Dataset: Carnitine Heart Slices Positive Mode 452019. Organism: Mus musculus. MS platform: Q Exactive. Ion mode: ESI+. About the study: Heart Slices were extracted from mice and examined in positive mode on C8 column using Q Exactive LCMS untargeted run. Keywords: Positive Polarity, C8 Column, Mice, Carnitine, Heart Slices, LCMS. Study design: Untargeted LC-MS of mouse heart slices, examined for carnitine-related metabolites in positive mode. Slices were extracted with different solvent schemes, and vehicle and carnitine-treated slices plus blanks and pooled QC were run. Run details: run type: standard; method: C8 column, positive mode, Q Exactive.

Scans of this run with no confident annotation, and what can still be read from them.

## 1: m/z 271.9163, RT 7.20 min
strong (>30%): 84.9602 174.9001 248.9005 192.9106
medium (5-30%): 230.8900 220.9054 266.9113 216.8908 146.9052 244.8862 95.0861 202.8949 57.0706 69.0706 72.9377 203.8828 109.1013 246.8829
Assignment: Reads as inorganic or metal-containing ion. (p = 0.80)

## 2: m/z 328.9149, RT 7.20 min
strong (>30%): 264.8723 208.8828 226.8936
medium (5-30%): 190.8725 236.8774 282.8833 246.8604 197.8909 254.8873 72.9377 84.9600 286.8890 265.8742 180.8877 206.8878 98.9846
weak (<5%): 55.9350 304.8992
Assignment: Reads as inorganic or metal-containing ion. (p = 0.80)

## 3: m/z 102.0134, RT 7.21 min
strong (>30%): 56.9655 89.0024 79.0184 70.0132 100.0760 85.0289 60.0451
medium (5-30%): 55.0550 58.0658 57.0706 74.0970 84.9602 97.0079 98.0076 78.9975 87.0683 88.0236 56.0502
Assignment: Unknown.

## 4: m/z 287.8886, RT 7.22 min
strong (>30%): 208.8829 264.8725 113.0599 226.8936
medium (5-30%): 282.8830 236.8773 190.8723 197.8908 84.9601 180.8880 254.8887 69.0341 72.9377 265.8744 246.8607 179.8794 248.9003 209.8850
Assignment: Reads as inorganic or metal-containing ion. (p = 0.80)

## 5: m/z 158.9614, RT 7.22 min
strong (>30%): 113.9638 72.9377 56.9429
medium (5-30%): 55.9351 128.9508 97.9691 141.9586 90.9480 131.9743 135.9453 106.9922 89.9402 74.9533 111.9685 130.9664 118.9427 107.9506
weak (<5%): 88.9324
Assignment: Reads as inorganic or metal-containing ion. (p = 0.80)

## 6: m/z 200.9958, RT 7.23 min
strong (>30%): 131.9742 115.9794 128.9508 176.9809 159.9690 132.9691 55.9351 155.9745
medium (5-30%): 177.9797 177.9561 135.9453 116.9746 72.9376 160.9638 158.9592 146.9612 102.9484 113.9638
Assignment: Reads as inorganic or metal-containing ion. (p = 0.80)

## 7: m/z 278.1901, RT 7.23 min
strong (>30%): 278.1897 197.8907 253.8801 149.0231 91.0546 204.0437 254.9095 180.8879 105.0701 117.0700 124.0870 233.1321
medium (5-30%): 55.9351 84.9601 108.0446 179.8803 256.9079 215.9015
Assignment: Mass differences fit C2H7N to 233.1321. The ion is C20H24N+. Much of the strong signal is not assigned to this ion.

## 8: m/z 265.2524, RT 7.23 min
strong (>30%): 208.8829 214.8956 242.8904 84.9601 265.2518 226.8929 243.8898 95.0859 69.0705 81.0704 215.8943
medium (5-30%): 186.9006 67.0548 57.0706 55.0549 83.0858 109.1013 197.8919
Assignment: The ion is C18H33O+. This scan alone may not settle the call. Much of the strong signal is not assigned to this ion.
